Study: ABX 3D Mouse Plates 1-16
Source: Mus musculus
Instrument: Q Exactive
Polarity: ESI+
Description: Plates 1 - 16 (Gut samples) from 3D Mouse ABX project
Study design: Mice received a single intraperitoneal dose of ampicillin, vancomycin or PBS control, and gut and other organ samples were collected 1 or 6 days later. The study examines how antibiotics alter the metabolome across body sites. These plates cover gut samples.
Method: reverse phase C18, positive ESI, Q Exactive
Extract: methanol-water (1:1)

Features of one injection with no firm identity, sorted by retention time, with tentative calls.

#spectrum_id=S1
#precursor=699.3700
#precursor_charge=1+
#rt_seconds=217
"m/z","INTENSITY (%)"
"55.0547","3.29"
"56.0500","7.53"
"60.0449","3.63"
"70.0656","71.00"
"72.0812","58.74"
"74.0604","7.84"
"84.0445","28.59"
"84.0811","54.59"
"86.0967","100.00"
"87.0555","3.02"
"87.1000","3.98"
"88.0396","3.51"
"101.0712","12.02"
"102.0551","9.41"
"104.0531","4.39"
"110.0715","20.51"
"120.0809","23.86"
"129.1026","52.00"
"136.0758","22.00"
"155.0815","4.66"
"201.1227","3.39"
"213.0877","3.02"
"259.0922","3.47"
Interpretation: C33H52N6NaO9+; most likely C33H52N6O9 as [M+Na]+. No structure assigned. Another ion of the same compound would help confirm this. (p = 0.86).
Peak formulas, by exact mass: 56.0500: C3H6N+ | 70.0656: C4H8N+ | 72.0812: C4H10N+ | 74.0604: C3H8NO+ | 84.0445: C4H6NO+ | 84.0811: C5H10N+ | 86.0967: C5H12N+ | 101.0712: C4H9N2O+ | 102.0551: C4H8NO2+ | 110.0715: C5H8N3+ | 120.0809: C8H10N+ | 129.1026: C6H13N2O+ | 136.0758: C8H10NO+ | 155.0815: C7H11N2O2+

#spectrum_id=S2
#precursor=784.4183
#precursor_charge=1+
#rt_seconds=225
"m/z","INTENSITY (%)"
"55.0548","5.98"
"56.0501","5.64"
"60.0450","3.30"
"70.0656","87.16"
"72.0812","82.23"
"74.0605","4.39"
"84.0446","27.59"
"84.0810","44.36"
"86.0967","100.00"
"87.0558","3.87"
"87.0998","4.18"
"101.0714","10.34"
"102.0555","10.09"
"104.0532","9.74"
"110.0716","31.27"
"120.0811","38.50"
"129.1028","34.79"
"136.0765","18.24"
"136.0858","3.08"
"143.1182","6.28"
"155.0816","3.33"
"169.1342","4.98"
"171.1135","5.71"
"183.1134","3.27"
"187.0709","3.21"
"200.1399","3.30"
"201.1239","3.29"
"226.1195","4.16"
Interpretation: Small ions: 171.1135 C8H15N2O2+, 143.1182 C7H15N2O+, 136.0765 C8H10NO+, 129.1028 C6H13N2O+, 120.0811 C8H10N+, 110.0716 C5H8N3+, 102.0555 C4H8NO2+, 101.0714 C4H9N2O+, 86.0967 C5H12N+, 84.0810 C5H10N+, 84.0446 C4H6NO+, 72.0812 C4H10N+, 70.0656 C4H8N+, 56.0501 C3H6N+, 55.0548 C4H7+. No confident formula. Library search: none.

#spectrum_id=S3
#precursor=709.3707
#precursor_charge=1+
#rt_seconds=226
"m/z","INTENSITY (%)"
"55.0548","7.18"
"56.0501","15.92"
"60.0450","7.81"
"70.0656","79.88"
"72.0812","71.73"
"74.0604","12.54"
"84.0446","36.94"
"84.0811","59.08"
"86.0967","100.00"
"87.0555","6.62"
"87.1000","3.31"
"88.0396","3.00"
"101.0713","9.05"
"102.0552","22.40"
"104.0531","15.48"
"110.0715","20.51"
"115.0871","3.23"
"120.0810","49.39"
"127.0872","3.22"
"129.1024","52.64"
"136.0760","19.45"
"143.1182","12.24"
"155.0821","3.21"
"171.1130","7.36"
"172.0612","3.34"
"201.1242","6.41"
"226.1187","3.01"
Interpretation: Small ions: 171.1130 C8H15N2O2+, 143.1182 C7H15N2O+, 136.0760 C8H10NO+, 129.1024 C6H13N2O+, 120.0810 C8H10N+, 110.0715 C5H8N3+, 102.0552 C4H8NO2+, 101.0713 C4H9N2O+, 87.0555 C3H7N2O+, 86.0967 C5H12N+, 84.0811 C5H10N+, 84.0446 C4H6NO+, 74.0604 C3H8NO+, 72.0812 C4H10N+, 70.0656 C4H8N+, 60.0450 C2H6NO+, 56.0501 C3H6N+, 55.0548 C4H7+. Candidate ion formulas, none certain: C39H53N2O10+ (92% of fragment height). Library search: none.

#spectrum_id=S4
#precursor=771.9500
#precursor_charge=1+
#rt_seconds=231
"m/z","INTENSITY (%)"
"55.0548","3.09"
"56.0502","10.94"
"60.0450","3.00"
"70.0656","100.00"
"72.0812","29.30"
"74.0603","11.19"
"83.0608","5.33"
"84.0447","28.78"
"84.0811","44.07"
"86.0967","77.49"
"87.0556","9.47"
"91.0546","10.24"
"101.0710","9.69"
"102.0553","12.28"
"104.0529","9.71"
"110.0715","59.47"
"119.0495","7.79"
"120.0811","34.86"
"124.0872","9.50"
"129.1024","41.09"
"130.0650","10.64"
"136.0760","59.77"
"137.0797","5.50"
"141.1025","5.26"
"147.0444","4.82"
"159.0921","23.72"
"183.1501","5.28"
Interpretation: Small ions: 159.0921 C10H11N2+, 141.1025 C7H13N2O+, 136.0760 C8H10NO+, 130.0650 C9H8N+, 129.1024 C6H13N2O+, 124.0872 C6H10N3+, 120.0811 C8H10N+, 110.0715 C5H8N3+, 102.0553 C4H8NO2+, 101.0710 C4H9N2O+, 91.0546 C7H7+, 87.0556 C3H7N2O+, 86.0967 C5H12N+, 84.0811 C5H10N+, 84.0447 C4H6NO+, 83.0608 C4H7N2+, 74.0603 C3H8NO+, 72.0812 C4H10N+, 70.0656 C4H8N+, 56.0502 C3H6N+. No confident formula. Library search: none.

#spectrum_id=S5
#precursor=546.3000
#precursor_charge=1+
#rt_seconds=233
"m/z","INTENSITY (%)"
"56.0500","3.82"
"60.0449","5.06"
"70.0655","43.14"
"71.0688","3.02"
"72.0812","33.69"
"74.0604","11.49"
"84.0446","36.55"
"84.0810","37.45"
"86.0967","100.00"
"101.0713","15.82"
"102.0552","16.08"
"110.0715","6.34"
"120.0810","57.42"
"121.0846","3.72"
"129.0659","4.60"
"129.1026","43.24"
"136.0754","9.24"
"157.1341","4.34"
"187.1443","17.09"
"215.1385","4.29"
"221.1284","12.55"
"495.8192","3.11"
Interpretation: Small ions: 129.1026 C6H13N2O+, 120.0810 C8H10N+, 110.0715 C5H8N3+, 102.0552 C4H8NO2+, 101.0713 C4H9N2O+, 86.0967 C5H12N+, 84.0810 C5H10N+, 84.0446 C4H6NO+, 74.0604 C3H8NO+, 72.0812 C4H10N+, 70.0655 C4H8N+, 60.0449 C2H6NO+. Candidate ion formulas, none certain: C29H44N3O5S+ (98% of fragment height). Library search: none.

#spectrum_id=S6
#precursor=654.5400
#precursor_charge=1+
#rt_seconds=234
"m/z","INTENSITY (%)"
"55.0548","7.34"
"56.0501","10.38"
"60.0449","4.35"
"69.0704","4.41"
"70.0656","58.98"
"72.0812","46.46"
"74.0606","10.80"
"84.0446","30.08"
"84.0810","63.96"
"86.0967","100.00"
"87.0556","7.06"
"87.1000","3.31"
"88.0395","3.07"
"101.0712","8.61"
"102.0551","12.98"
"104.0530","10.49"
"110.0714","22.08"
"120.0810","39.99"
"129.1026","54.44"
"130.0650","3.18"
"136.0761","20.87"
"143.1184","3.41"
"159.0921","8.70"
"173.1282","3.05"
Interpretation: Small ions: 159.0921 C10H11N2+, 136.0761 C8H10NO+, 129.1026 C6H13N2O+, 120.0810 C8H10N+, 110.0714 C5H8N3+, 102.0551 C4H8NO2+, 101.0712 C4H9N2O+, 87.0556 C3H7N2O+, 86.0967 C5H12N+, 84.0810 C5H10N+, 84.0446 C4H6NO+, 74.0606 C3H8NO+, 72.0812 C4H10N+, 70.0656 C4H8N+, 56.0501 C3H6N+, 55.0548 C4H7+. No confident formula. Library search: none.

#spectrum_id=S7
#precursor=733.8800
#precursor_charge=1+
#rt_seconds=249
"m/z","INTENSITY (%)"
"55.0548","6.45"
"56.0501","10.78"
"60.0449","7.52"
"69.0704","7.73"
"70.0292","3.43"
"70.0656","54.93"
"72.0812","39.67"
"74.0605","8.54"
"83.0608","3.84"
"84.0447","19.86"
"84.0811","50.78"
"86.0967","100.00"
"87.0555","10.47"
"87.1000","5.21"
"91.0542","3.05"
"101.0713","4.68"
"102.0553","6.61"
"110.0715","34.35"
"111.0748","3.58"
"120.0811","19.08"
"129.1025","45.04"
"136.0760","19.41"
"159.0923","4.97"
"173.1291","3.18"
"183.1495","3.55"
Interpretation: Small ions: 136.0760 C8H10NO+, 129.1025 C6H13N2O+, 120.0811 C8H10N+, 110.0715 C5H8N3+, 102.0553 C4H8NO2+, 87.0555 C3H7N2O+, 86.0967 C5H12N+, 84.0811 C5H10N+, 84.0447 C4H6NO+, 74.0605 C3H8NO+, 72.0812 C4H10N+, 70.0656 C4H8N+, 69.0704 C5H9+, 60.0449 C2H6NO+, 56.0501 C3H6N+, 55.0548 C4H7+. No confident formula. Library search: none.

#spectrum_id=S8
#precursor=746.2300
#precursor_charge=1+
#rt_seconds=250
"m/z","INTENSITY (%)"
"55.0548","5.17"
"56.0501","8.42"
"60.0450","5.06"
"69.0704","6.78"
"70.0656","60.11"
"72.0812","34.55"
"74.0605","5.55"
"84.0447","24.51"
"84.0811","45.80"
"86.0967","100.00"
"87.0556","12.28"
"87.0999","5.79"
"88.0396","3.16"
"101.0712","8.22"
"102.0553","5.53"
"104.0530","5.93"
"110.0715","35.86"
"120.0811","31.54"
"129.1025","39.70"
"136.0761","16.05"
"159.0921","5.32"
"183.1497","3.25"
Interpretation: Small ions: 159.0921 C10H11N2+, 136.0761 C8H10NO+, 129.1025 C6H13N2O+, 120.0811 C8H10N+, 110.0715 C5H8N3+, 102.0553 C4H8NO2+, 101.0712 C4H9N2O+, 87.0556 C3H7N2O+, 86.0967 C5H12N+, 84.0811 C5H10N+, 84.0447 C4H6NO+, 74.0605 C3H8NO+, 72.0812 C4H10N+, 70.0656 C4H8N+, 69.0704 C5H9+, 60.0450 C2H6NO+, 56.0501 C3H6N+, 55.0548 C4H7+. No confident formula. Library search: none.

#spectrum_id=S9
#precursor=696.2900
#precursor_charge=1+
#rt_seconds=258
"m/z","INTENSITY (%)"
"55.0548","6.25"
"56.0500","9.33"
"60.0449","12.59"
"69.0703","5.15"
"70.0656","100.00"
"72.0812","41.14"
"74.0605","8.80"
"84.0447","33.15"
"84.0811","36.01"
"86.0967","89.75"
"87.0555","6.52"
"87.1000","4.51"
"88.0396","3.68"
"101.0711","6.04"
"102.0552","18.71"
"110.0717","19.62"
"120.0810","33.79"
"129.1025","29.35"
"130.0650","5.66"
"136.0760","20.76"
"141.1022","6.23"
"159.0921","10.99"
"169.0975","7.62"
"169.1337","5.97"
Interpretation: Tentative composition C35H46N5O6S2+. (p = 0.53).
Peak formulas, by exact mass: 55.0548: C4H7+ | 56.0500: C3H6N+ | 60.0449: C2H6NO+ | 69.0703: C5H9+ | 70.0656: C4H8N+ | 72.0812: C4H10N+ | 74.0605: C3H8NO+ | 84.0447: C4H6NO+ | 84.0811: C5H10N+ | 86.0967: C5H12N+ | 87.0555: C3H7N2O+ | 101.0711: C4H9N2O+ | 102.0552: C4H8NO2+ | 110.0717: C5H8N3+ | 120.0810: C8H10N+ | 129.1025: C6H13N2O+ | 130.0650: C9H8N+ | 136.0760: C8H10NO+ | 141.1022: C7H13N2O+ | 159.0921: C10H11N2+ | 169.0975: C8H13N2O2+ | 169.1337: C9H17N2O+

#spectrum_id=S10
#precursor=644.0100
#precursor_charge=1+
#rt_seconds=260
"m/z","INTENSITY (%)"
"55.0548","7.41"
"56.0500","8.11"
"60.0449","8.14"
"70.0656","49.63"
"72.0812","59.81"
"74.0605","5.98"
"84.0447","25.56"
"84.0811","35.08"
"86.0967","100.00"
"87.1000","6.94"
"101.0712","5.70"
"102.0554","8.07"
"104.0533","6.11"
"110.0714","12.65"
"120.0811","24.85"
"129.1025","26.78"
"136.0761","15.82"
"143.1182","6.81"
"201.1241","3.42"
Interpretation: Small ions: 143.1182 C7H15N2O+, 136.0761 C8H10NO+, 129.1025 C6H13N2O+, 120.0811 C8H10N+, 110.0714 C5H8N3+, 102.0554 C4H8NO2+, 101.0712 C4H9N2O+, 86.0967 C5H12N+, 84.0811 C5H10N+, 84.0447 C4H6NO+, 74.0605 C3H8NO+, 72.0812 C4H10N+, 70.0656 C4H8N+, 60.0449 C2H6NO+, 56.0500 C3H6N+, 55.0548 C4H7+. No confident formula. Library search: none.

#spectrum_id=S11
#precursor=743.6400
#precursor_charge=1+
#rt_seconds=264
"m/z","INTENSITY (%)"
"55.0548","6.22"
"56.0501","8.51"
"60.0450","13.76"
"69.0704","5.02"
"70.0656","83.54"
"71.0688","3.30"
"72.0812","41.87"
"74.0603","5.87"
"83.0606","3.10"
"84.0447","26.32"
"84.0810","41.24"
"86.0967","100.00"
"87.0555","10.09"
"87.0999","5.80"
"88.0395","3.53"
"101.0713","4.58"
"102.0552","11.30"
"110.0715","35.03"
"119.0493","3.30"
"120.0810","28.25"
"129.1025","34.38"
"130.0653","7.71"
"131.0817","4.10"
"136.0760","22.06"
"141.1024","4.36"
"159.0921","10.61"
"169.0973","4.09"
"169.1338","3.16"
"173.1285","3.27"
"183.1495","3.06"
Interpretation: Small ions: 159.0921 C10H11N2+, 136.0760 C8H10NO+, 130.0653 C9H8N+, 129.1025 C6H13N2O+, 120.0810 C8H10N+, 110.0715 C5H8N3+, 102.0552 C4H8NO2+, 87.0555 C3H7N2O+, 86.0967 C5H12N+, 84.0810 C5H10N+, 84.0447 C4H6NO+, 74.0603 C3H8NO+, 72.0812 C4H10N+, 70.0656 C4H8N+, 69.0704 C5H9+, 60.0450 C2H6NO+, 56.0501 C3H6N+, 55.0548 C4H7+. No confident formula. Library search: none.

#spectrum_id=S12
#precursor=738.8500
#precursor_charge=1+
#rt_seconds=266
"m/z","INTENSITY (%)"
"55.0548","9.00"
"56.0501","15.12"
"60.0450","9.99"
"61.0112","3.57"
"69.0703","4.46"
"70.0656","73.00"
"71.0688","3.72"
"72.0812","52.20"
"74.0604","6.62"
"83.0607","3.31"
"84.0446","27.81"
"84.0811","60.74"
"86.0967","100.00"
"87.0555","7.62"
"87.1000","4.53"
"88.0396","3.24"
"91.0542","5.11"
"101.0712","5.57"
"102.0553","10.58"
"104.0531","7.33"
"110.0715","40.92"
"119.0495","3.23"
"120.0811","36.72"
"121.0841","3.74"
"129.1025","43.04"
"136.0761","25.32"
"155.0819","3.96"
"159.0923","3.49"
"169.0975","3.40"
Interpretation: Small ions: 136.0761 C8H10NO+, 129.1025 C6H13N2O+, 120.0811 C8H10N+, 110.0715 C5H8N3+, 102.0553 C4H8NO2+, 101.0712 C4H9N2O+, 91.0542 C7H7+, 87.0555 C3H7N2O+, 86.0967 C5H12N+, 84.0811 C5H10N+, 84.0446 C4H6NO+, 74.0604 C3H8NO+, 72.0812 C4H10N+, 70.0656 C4H8N+, 60.0450 C2H6NO+, 56.0501 C3H6N+, 55.0548 C4H7+. No confident formula. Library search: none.

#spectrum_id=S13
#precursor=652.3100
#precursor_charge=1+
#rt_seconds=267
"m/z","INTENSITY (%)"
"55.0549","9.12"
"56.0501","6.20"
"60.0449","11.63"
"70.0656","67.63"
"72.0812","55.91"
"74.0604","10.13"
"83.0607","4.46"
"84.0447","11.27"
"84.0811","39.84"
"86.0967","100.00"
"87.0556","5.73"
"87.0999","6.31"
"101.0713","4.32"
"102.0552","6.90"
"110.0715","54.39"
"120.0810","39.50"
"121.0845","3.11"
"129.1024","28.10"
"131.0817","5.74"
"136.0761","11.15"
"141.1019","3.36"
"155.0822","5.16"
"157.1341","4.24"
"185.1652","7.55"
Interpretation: Small ions: 155.0822 C7H11N2O2+, 136.0761 C8H10NO+, 131.0817 C5H11N2O2+, 129.1024 C6H13N2O+, 120.0810 C8H10N+, 110.0715 C5H8N3+, 102.0552 C4H8NO2+, 87.0556 C3H7N2O+, 86.0967 C5H12N+, 84.0811 C5H10N+, 84.0447 C4H6NO+, 74.0604 C3H8NO+, 72.0812 C4H10N+, 70.0656 C4H8N+, 60.0449 C2H6NO+, 56.0501 C3H6N+, 55.0549 C4H7+. No confident formula. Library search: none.

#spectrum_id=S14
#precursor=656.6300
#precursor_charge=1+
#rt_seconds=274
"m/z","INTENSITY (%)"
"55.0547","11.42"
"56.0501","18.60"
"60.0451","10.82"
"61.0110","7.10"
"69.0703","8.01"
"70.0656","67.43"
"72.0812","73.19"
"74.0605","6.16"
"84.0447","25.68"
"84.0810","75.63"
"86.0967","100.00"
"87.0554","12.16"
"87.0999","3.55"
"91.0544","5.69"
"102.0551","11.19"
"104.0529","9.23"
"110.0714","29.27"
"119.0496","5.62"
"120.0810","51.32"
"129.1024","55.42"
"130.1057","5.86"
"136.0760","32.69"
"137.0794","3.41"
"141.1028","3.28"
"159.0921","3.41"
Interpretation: Small ions: 136.0760 C8H10NO+, 129.1024 C6H13N2O+, 120.0810 C8H10N+, 110.0714 C5H8N3+, 102.0551 C4H8NO2+, 91.0544 C7H7+, 87.0554 C3H7N2O+, 86.0967 C5H12N+, 84.0810 C5H10N+, 84.0447 C4H6NO+, 74.0605 C3H8NO+, 72.0812 C4H10N+, 70.0656 C4H8N+, 69.0703 C5H9+, 60.0451 C2H6NO+, 56.0501 C3H6N+, 55.0547 C4H7+. No confident formula. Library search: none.

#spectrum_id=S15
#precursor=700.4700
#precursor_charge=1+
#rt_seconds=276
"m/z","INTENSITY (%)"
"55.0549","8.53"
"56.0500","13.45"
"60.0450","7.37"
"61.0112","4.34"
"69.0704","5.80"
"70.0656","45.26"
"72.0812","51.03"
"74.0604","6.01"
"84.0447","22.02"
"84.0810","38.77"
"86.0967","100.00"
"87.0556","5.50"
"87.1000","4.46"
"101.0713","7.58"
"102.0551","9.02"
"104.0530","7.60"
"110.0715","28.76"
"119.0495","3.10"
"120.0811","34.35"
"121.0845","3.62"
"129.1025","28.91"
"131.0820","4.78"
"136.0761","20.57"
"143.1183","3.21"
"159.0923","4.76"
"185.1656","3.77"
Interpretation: Small ions: 136.0761 C8H10NO+, 129.1025 C6H13N2O+, 120.0811 C8H10N+, 110.0715 C5H8N3+, 102.0551 C4H8NO2+, 101.0713 C4H9N2O+, 87.0556 C3H7N2O+, 86.0967 C5H12N+, 84.0810 C5H10N+, 84.0447 C4H6NO+, 74.0604 C3H8NO+, 72.0812 C4H10N+, 70.0656 C4H8N+, 69.0704 C5H9+, 60.0450 C2H6NO+, 56.0500 C3H6N+, 55.0549 C4H7+. Candidate ion formulas, none certain: C43H62N3O5+ (97% of fragment height). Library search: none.
